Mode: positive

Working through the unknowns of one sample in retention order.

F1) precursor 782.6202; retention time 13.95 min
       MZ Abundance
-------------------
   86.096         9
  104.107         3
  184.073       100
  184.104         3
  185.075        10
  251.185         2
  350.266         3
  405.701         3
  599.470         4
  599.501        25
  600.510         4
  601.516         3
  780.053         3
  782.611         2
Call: Ion formula probably C45H85NO7P+.
Assigned peaks: 86.096: C5H12N+; 184.073: C5H15NO4P+; 599.501: C39H67O4+; 782.611: C45H85NO7P+ precursor

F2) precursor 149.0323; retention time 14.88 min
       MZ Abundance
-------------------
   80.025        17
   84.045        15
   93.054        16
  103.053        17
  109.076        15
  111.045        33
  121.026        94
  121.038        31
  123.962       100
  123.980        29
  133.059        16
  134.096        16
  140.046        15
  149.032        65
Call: By mass alone: 84.045 C4H6NO+.

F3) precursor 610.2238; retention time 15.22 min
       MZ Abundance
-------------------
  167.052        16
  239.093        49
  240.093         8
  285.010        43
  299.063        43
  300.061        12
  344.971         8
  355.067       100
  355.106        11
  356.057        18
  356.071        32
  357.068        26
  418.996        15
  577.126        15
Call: Reads as siloxane background ion. (p = 0.95)
